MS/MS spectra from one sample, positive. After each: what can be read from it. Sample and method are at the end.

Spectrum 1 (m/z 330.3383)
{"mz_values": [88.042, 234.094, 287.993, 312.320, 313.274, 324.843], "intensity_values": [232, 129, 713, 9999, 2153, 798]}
Best ion formula, uncertain: C20H44NO2+. Some main peaks are unassigned, so the spectrum may be mixed. Observed at 1722 s.

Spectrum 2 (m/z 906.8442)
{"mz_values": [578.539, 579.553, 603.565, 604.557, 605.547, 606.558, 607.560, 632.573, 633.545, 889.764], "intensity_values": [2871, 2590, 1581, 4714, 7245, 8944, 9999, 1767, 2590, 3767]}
The ion is C57H110NO6+. What was isolated is the M+2 isotope of that ion. Observed at 1720 s.

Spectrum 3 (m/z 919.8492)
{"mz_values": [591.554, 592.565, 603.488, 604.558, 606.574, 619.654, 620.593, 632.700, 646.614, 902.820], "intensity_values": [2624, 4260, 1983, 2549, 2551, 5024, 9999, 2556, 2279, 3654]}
Best ion formula, uncertain: C57H111N2O6+. Another ion of the same compound would help confirm this. Observed at 1730 s.

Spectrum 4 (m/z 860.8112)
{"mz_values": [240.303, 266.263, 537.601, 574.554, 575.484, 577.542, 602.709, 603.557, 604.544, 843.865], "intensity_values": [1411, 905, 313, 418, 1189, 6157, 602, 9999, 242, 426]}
Best ion formula, uncertain: C55H106NO5+. A better scan would help confirm this. Observed at 1732 s.

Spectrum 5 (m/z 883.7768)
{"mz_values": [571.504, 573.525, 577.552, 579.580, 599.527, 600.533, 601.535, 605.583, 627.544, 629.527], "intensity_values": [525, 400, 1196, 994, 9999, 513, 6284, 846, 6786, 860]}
The ion is C55H104NaO6+. A better scan would help confirm this. Observed at 1731 s.

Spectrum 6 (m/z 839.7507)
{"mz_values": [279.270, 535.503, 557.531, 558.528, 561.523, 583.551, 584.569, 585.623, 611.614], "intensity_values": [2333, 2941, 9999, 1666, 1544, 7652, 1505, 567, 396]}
The ion is C53H100NaO5+. Another ion of the same compound would help confirm this. Observed at 1733 s.

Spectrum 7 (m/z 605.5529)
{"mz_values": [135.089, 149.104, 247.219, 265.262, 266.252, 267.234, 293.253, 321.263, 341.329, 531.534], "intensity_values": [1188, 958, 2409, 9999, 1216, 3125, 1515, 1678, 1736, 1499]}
The ion is C39H73O4+. A better scan would help confirm this. Some main peaks are unassigned, so the spectrum may be mixed. Observed at 1723 s.

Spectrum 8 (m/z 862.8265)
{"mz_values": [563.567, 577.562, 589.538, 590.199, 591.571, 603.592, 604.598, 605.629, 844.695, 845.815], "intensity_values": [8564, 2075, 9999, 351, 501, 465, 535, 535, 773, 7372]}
Best ion formula, uncertain: C55H108NO5+. A better scan would help confirm this. Observed at 1736 s.

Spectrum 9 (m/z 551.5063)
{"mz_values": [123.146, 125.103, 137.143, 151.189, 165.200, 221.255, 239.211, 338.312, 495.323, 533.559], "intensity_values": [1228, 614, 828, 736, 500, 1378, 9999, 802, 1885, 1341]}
The ion is C35H67O4+. A better scan would help confirm this. Observed at 1735 s.

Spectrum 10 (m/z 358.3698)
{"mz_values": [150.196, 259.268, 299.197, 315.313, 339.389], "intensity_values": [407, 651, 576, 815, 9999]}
The ion is C22H48NO2+. Observed at 1734 s.

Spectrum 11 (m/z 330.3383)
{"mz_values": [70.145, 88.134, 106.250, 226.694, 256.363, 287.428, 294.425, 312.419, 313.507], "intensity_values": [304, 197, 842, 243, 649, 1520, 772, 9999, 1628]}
Best ion formula, uncertain: C20H44NO2+. A better scan would help confirm this. Some main peaks are unassigned, so the spectrum may be mixed. Observed at 1730 s.

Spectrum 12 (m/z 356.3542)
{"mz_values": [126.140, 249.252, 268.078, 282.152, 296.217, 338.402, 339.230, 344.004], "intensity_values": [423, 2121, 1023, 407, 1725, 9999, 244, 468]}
The ion is C22H46NO2+. Some main peaks are unassigned, so the spectrum may be mixed. Observed at 1720 s.

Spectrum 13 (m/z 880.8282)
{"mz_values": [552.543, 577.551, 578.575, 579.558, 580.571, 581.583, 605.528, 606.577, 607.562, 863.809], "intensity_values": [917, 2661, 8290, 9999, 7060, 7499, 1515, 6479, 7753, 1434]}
Best ion formula, uncertain: C55H108NO6+. What was isolated is the M+2 isotope of that ion. Observed at 1722 s.

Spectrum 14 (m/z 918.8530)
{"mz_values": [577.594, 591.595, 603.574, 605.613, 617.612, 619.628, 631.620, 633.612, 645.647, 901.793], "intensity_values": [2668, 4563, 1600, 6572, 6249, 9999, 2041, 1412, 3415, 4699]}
Best ion formula, uncertain: C58H112NO6+. Observed at 1733 s.

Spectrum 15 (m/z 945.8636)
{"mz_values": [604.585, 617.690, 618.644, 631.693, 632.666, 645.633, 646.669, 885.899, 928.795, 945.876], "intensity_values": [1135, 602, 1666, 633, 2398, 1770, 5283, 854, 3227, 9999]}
Best ion formula, uncertain: C59H113N2O6+. Another ion of the same compound would help confirm this. Observed at 1729 s.

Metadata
Sample origin: Homo sapiens
Mass spectrometer: LTQ Orbitrap Velos
Study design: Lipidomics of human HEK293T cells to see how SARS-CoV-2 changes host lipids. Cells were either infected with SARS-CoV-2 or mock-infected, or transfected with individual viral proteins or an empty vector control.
Strain: HEK293T
Time: 48 h
Treatment: viral protein orf9c plasmid
Material: cells
Dataset: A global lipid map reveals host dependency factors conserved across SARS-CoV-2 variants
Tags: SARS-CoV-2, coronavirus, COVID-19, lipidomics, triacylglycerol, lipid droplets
